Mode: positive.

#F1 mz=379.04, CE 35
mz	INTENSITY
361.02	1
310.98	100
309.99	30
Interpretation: Reads as inorganic or metal-containing ion. A better scan would help confirm this. RT 8.9 min.

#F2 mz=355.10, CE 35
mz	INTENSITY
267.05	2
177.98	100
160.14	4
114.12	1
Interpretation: [2M+H]+ of C6H11NO3S; best candidate, uncertain: 2-amino-3-prop-2-enylsulfinylpropanoic acid, C=CC[S+]([O-])CC(N)C(=O)O. Another ion of the same compound would help confirm this. RT 7.0 min.

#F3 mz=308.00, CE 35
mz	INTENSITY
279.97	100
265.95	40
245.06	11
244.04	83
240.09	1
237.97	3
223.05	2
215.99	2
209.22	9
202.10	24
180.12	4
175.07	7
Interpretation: Reads as inorganic or metal-containing ion. A better scan would help confirm this. RT 5.7 min.

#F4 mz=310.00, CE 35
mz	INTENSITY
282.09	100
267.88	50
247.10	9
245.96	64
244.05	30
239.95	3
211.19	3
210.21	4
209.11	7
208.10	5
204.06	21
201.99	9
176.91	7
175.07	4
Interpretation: Reads as inorganic or metal-containing ion. A better scan would help confirm this. RT 5.2 min.

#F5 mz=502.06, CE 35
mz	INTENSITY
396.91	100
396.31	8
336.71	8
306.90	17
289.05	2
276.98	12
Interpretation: Reads as inorganic or metal-containing ion. RT 6.7 min.

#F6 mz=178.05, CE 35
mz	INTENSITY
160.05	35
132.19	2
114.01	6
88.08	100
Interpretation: Best ion formula, uncertain: C6H12NO3S+. RT 8.2 min.
Ranked candidates for C6H11NO3S [M+H]+: 4-(2-hydroxyethyl)-1-oxo-1,4-thiazinan-3-one, O=C1CS(=O)CCN1CCO: 0.18; none of these: 0.82

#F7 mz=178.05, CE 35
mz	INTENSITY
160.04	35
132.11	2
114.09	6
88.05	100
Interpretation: Best ion formula, uncertain: C6H12NO3S+. A better scan would help confirm this. RT 8.4 min.

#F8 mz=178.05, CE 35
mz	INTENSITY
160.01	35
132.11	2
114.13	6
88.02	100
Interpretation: Best ion formula, uncertain: C6H12NO3S+. A better scan would help confirm this. RT 6.9 min.

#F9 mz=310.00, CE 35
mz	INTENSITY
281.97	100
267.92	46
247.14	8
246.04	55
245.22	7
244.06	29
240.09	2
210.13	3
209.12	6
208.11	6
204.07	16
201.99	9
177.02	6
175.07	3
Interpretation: Reads as inorganic or metal-containing ion. RT 6.1 min.

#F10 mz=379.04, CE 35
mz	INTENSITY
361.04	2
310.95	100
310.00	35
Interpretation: Reads as inorganic or metal-containing ion. A better scan would help confirm this. RT 8.9 min.

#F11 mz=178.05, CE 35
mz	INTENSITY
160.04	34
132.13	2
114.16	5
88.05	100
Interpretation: Best ion formula, uncertain: C6H12NO3S+. A better scan would help confirm this. RT 7.0 min.

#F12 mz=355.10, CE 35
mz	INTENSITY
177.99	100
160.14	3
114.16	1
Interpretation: [2M+H]+ of C6H11NO3S; best candidate, uncertain: 2-amino-3-prop-2-enylsulfinylpropanoic acid, C=CC[S+]([O-])CC(N)C(=O)O. Another ion of the same compound would help confirm this. RT 6.9 min.

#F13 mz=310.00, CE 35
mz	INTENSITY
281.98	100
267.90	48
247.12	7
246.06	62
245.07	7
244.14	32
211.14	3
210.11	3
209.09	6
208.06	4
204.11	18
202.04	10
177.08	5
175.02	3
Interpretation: Reads as inorganic or metal-containing ion. A better scan would help confirm this. RT 3.5 min.

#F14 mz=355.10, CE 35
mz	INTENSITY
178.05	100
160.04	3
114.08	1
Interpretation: [2M+H]+ of C6H11NO3S; best candidate, uncertain: 2-amino-3-prop-2-enylsulfinylpropanoic acid, C=CC[S+]([O-])CC(N)C(=O)O. Another ion of the same compound would help confirm this. RT 6.9 min.

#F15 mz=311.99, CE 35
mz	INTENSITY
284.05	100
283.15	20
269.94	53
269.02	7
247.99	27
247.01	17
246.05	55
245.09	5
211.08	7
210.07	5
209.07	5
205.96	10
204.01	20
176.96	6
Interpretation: Reads as inorganic or metal-containing ion. A better scan would help confirm this. RT 3.5 min.

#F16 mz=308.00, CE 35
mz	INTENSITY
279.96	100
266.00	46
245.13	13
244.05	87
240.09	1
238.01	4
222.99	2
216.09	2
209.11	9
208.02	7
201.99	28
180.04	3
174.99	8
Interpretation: Reads as inorganic or metal-containing ion. A better scan would help confirm this. RT 5.2 min.

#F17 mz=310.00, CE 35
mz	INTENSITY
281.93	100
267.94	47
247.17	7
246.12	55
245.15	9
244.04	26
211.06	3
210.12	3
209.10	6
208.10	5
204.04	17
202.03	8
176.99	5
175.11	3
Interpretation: Reads as inorganic or metal-containing ion. A better scan would help confirm this. RT 4.0 min.

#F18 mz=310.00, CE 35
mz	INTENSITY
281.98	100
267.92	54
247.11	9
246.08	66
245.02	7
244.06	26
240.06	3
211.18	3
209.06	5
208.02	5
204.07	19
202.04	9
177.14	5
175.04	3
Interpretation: Reads as inorganic or metal-containing ion. A better scan would help confirm this. RT 5.6 min.

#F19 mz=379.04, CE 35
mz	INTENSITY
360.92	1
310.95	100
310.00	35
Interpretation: Reads as inorganic or metal-containing ion. A better scan would help confirm this. RT 9.0 min.

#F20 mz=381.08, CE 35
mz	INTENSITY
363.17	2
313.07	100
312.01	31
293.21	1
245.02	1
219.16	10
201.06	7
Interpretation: Reads as inorganic or metal-containing ion. A better scan would help confirm this. RT 6.7 min.

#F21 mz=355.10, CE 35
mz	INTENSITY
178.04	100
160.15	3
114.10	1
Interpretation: [2M+H]+ of C6H11NO3S; best candidate, uncertain: 2-amino-3-prop-2-enylsulfinylpropanoic acid, C=CC[S+]([O-])CC(N)C(=O)O. Another ion of the same compound would help confirm this. RT 7.0 min.

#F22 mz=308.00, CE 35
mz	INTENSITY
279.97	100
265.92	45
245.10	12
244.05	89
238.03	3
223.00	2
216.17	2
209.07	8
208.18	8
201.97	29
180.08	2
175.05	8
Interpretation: Reads as inorganic or metal-containing ion. RT 4.0 min.

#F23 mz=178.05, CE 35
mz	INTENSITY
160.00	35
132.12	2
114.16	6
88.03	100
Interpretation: Best ion formula, uncertain: C6H12NO3S+. A better scan would help confirm this. RT 7.6 min.

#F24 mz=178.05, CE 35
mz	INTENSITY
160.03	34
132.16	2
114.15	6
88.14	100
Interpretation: Best ion formula, uncertain: C6H12NO3S+. A better scan would help confirm this. RT 8.0 min.

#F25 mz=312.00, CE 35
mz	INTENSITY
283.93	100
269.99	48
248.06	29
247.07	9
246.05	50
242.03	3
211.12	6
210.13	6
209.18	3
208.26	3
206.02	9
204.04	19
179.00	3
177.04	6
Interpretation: Reads as inorganic or metal-containing ion. A better scan would help confirm this. RT 4.3 min.

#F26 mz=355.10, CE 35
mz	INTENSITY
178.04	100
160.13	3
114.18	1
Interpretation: [2M+H]+ of C6H11NO3S; best candidate, uncertain: 2-amino-3-prop-2-enylsulfinylpropanoic acid, C=CC[S+]([O-])CC(N)C(=O)O. Another ion of the same compound would help confirm this. RT 6.9 min.

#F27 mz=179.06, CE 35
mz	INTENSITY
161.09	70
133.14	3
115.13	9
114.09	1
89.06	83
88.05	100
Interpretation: Best ion formula, uncertain: C6H12NO3S+. The selected precursor is its M+1 isotope peak. RT 7.0 min.

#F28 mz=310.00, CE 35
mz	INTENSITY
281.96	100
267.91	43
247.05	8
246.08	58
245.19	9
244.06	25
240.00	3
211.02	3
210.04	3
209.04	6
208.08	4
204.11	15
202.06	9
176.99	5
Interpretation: Reads as inorganic or metal-containing ion. A better scan would help confirm this. RT 4.8 min.

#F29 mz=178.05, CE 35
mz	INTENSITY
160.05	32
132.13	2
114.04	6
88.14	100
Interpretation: Best ion formula, uncertain: C6H12NO3S+. A better scan would help confirm this. RT 8.3 min.

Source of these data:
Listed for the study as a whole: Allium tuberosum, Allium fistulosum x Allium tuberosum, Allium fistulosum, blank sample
Acquired on: LTQ-FT (Thermo Fisher Scientific)
Run details: cultivar: Nissatonegi; tissue: leaf; organism: Allium fistulosum
Dataset: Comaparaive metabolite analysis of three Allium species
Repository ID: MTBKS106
